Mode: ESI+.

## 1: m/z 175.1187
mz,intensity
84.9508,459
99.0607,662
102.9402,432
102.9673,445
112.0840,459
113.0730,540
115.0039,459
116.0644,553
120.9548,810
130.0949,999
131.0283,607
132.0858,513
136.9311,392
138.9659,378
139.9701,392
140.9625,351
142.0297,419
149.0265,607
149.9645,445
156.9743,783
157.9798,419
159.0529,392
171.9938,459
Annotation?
Tentative composition C6H15N4O2+. This spectrum alone may not be enough to confirm it. Some main peaks are unassigned, so the spectrum may be mixed. RT 19 s.

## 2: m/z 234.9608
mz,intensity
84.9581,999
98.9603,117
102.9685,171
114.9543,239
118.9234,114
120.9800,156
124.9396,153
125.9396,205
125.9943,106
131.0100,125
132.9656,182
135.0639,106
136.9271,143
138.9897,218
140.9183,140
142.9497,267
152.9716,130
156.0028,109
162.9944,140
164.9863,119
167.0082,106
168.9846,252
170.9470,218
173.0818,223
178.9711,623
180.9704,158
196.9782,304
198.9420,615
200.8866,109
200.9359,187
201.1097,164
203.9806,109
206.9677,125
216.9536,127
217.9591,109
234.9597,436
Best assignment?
Likely inorganic or metal-containing ion. RT 20 s.

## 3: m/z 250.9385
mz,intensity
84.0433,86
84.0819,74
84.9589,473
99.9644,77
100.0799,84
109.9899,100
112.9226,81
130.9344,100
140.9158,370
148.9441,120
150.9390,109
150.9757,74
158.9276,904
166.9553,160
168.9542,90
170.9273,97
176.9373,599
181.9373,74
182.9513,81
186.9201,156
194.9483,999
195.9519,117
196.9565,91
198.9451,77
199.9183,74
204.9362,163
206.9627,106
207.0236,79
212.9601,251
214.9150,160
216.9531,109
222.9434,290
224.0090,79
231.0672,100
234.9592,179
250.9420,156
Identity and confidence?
Likely inorganic or metal-containing ion. RT 22 s.

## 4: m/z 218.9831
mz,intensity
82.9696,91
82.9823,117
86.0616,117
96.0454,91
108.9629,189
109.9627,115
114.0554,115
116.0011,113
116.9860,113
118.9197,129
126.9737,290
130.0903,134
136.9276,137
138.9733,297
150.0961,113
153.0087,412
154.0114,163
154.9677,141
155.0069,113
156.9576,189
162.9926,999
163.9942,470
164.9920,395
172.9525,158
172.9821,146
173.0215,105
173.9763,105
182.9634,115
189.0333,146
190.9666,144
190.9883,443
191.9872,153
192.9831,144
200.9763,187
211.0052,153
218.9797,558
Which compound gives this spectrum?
Likely inorganic or metal-containing ion. This scan alone may not settle the call. RT 22 s.

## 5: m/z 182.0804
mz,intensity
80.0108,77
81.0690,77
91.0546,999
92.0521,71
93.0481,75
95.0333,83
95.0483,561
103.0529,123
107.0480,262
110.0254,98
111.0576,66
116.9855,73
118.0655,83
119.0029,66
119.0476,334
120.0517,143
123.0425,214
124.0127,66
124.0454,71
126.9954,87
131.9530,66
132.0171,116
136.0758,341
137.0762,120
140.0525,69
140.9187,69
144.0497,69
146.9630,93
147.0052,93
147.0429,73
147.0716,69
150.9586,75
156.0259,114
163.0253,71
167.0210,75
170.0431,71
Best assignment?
Likely Tyrosine, NC(Cc1ccc(O)cc1)C(=O)O (C9H11NO3, [M+H]+). Likely class: Carboxylic acids and derivatives. This scan alone may not settle the call. RT 23 s.
Ranked candidates for C9H11NO3 [M+H]+: Tyrosine, NC(Cc1ccc(O)cc1)C(=O)O 84%; not listed 16%
Peak formulas, by exact mass: 147.0429 C9H7O2+ (loss of H2O + NH3); 136.0758 C8H10NO+ tyrosine immonium; 123.0425 C7H7O2+ (loss of C2H5NO); 118.0655 C8H8N+ (loss of CH2O2 + H2O); 107.0480 C7H7O+ hydroxybenzyl; 103.0529 C8H7+ (loss of CH5NO3); 95.0483 C6H7O+ (loss of C3H5NO2); 91.0546 C7H7+ benzyl/tropylium; 81.0690 C6H9+

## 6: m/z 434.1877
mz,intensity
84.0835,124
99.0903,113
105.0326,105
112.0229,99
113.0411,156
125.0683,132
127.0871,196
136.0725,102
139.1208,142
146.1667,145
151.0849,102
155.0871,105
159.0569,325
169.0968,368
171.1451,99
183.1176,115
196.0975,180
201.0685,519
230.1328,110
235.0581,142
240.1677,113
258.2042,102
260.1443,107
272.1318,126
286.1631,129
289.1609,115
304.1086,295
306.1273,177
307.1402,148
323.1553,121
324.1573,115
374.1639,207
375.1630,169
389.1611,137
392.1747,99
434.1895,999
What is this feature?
Ion C17H32N5O4S2+, likely [M+H]+ of C17H31N5O4S2; structure open. This scan alone may not settle the call. RT 31 s.
Peak formulas, by exact mass: 434.1895 C17H32N5O4S2+ (precursor); 392.1747 C15H30N5O3S2+ (loss of C2H2O); 375.1630 C16H29N3O3S2+•; 323.1553 C12H27N4O2S2+; 306.1273 C15H20N3O2S+; 289.1609 C16H23N3S+•; 286.1631 C15H28NS2+; 272.1318 C13H22NO3S+; 235.0581 C10H9N3O4+•; 169.0968 C8H13N2O2+; 151.0849 C6H9N5+•; 113.0411 C6H9S+; 105.0326 C7H5O+; 99.0903 C5H11N2+

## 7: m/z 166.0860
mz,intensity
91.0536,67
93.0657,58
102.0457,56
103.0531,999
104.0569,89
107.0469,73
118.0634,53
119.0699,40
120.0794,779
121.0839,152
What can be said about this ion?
Likely Phenylalanine, NC(Cc1ccccc1)C(=O)O (C9H11NO2, [M+H]+). This scan alone may not settle the call. RT 36 s.
Ranked candidates for C9H11NO2 [M+H]+: Phenylalanine, NC(Cc1ccccc1)C(=O)O 90%; not listed 10%
Peak formulas, by exact mass: 120.0794 C8H10N+ phenylalanine immonium; 103.0531 C8H7+ (loss of CH5NO2); 91.0536 C7H7+ benzyl/tropylium

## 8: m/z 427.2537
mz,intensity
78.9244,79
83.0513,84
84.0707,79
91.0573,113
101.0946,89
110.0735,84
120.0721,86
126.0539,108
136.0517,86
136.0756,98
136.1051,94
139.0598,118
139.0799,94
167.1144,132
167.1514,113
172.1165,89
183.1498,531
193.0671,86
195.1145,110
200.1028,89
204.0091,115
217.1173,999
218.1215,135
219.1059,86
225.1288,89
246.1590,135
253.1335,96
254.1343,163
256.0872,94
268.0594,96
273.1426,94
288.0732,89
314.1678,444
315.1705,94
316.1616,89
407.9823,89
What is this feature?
Tentative composition C20H35N4O6+. RT 97 s.

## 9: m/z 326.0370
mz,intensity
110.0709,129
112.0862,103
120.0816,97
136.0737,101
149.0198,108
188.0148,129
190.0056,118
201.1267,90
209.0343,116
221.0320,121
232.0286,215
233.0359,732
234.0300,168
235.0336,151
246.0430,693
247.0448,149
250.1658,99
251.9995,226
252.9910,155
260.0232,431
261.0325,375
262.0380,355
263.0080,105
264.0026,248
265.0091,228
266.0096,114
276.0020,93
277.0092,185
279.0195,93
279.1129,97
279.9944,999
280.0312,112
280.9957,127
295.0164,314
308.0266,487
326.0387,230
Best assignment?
Likely Urothion, CSc1c(C(O)CO)sc2nc3nc(N)[nH]c(=O)c3nc12 (C11H11N5O3S2, [M+H]+). RT 99 s.
Ranked candidates for C11H11N5O3S2 [M+H]+: Urothion, CSc1c(C(O)CO)sc2nc3nc(N)[nH]c(=O)c3nc12 74%; not listed 26%
Peak formulas, by exact mass: 326.0387 C11H12N5O3S2+ (precursor); 308.0266 C11H10N5O2S2+ (loss of H2O); 295.0164 C10H9N5O2S2+•; 280.0312 C10H10N5OS2+ (loss of CH2O2); 279.9944 C9H6N5O2S2+ (loss of C2H6O); 262.0380 C10H8N5O2S+ (loss of CH4OS); 260.0232 C10H6N5O2S+ (loss of CH6OS); 251.9995 C8H6N5OS2+ (loss of C3H6O2); 246.0430 C10H8N5OS+ (loss of CH4O2S); 232.0286 C9H6N5OS+ (loss of C2H6O2S); 136.0737 C6H8N4+•; 110.0709 C5H8N3+

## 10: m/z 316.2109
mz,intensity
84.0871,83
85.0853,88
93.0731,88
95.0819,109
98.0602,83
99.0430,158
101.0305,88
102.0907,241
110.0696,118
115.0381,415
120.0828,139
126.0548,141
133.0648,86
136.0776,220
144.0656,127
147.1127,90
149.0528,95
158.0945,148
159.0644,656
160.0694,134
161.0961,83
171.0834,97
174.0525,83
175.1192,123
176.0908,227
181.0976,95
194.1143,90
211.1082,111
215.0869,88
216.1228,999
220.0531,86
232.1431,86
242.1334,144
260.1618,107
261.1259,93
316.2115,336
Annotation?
Tentative composition C16H30NO5+. RT 101 s.
Ranked candidates: COC(=O)CCC(=O)OCCN1C(C)(C)CC(O)CC1(C)C as [M+H]+ 10%; Artemether, COC1OC2OC3(C)CCC4C(C)CCC(C1C)C24OO3 as [M+NH4]+ 5%; COC(=O)CCC(=O)OCCN1C(C)(C)CCC(O)C1(C)C as [M+H]+ 3%; not listed 82%
Peak formulas, by exact mass: 316.2115 C16H30NO5+ (precursor); 216.1228 C10H18NO4+; 176.0908 C7H14NO4+; 161.0961 C11H13O+; 159.0644 C7H11O4+; 144.0656 C6H10NO3+; 133.0648 C9H9O+; 126.0548 C6H8NO2+; 115.0381 C5H7O3+; 102.0907 C5H12NO+; 99.0430 C5H7O2+; 98.0602 C5H8NO+

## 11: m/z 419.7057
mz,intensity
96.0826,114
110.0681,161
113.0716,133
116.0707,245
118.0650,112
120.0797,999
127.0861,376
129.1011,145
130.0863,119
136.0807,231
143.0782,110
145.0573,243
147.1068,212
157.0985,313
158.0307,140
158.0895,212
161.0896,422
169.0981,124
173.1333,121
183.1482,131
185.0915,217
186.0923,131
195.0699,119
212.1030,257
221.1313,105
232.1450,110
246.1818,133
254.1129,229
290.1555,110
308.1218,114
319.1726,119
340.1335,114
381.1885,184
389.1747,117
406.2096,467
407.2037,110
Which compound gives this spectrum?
By mass alone: 130.0863 C6H12NO2+, 127.0861 C6H11N2O+, 120.0797 C8H10N+, 118.0650 C8H8N+, 116.0707 C5H10NO2+. Commonly read as 120.0797 (phenylalanine immonium), though other structures fit. RT 102 s.

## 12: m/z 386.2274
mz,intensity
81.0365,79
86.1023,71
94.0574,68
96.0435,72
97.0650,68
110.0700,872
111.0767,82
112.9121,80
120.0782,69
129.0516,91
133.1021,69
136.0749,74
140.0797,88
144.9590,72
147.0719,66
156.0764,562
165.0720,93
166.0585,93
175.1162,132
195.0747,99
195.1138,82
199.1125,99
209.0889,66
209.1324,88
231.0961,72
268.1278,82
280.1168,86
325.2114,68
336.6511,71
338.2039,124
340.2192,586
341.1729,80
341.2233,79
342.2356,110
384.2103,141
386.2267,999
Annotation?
Tentative composition C18H32N3O6+. RT 104 s.
Peak formulas, by exact mass: 386.2267 C18H32N3O6+ (precursor); 342.2356 C17H32N3O4+ (loss of CO2); 325.2114 C17H29N2O4+ (loss of CH3NO2); 268.1278 C12H18N3O4+; 231.0961 C9H15N2O5+; 209.1324 C16H17+; 195.0747 C9H11N2O3+; 156.0764 C6H10N3O2+; 136.0749 C8H10NO+; 110.0700 C5H8N3+; 97.0650 C6H9O+; 96.0435 C5H6NO+

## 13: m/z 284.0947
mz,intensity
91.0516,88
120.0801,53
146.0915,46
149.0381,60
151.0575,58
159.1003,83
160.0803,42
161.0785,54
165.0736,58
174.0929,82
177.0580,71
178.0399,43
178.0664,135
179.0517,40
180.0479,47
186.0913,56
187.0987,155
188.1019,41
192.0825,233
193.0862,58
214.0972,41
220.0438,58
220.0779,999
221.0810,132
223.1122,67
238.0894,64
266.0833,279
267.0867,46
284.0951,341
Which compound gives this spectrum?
Ion C13H18NO4S+, likely [M+H]+ of C13H17NO4S; structure open. RT 105 s.
Peak formulas, by exact mass: 284.0951 C13H18NO4S+ (precursor); 266.0833 C13H16NO3S+ (loss of H2O); 238.0894 C12H16NO2S+ (loss of CH2O2); 220.0779 C12H14NOS+ (loss of CH2O2 + H2O); 192.0825 C11H14NS+ (loss of C2H4O4); 187.0987 C12H13NO+•; 186.0913 C12H12NO+ (loss of CH6O3S); 180.0479 C9H10NOS+; 179.0517 C10H11OS+; 177.0580 C7H13O3S+; 165.0736 C10H13S+; 159.1003 C8H15O3+; 151.0575 C9H11S+; 120.0801 C8H10N+

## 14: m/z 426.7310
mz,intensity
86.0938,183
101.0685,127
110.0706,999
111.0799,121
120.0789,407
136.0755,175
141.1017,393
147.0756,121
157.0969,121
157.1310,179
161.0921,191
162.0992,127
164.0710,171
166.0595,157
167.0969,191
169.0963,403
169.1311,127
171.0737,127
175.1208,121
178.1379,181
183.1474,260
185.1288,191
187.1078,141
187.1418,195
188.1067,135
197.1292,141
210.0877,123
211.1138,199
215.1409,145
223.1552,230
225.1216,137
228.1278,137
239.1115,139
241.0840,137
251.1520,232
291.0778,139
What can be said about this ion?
By mass alone: 147.0756 C5H11N2O3+, 141.1017 C7H13N2O+, 136.0755 C8H10NO+, 110.0706 C5H8N3+. Commonly read as 136.0755 (tyrosine immonium), 110.0706 (histidine immonium), though other structures fit. RT 110 s.

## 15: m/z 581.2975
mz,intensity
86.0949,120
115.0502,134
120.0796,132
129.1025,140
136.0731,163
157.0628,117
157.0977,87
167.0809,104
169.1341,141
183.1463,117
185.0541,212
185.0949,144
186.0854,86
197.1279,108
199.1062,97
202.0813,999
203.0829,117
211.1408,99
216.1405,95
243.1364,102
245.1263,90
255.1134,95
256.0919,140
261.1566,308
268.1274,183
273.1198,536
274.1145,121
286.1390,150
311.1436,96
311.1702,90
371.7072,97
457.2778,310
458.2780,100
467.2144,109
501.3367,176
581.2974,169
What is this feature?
By mass alone: 167.0809 C8H11N2O2+, 129.1025 C6H13N2O+, 120.0796 C8H10N+. RT 111 s.

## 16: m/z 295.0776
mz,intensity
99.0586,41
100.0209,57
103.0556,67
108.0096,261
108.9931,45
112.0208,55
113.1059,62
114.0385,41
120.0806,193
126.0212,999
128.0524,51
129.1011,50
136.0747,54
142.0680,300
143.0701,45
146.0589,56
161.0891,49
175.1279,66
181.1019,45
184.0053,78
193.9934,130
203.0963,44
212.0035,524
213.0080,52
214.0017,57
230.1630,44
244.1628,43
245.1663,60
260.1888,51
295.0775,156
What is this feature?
Ion C10H19N2O4S2+, likely [M+H]+ of C10H18N2O4S2; structure open. This scan alone may not settle the call. RT 111 s.
Ranked candidates for C10H18N2O4S2 [M+H]+: CCC(C)C1=NC(C(=O)NCCS(=O)(=O)O)CS1 34%; not listed 66%
Peak formulas, by exact mass: 295.0775 C10H19N2O4S2+ (precursor); 212.0035 C5H10NO4S2+ (loss of C5H9N); 193.9934 C5H8NO3S2+; 184.0053 C7H6NO3S+; 146.0589 C9H8NO+; 142.0680 C7H12NS+; 136.0747 C8H10NO+; 129.1011 C6H13N2O+; 128.0524 C6H10NS+; 126.0212 C2H8NO3S+; 120.0806 C8H10N+; 113.1059 C6H13N2+; 112.0208 C5H6NS+; 100.0209 C4H6NS+

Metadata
Organism: Mus musculus
Mass spectrometer: impact
Study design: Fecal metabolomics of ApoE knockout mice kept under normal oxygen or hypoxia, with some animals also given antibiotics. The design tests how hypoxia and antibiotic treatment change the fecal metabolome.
Genotype: ApoE knockout
Material: feces
Project: ApoE-Knockout Mice Hypoxia Antibiotics
MassIVE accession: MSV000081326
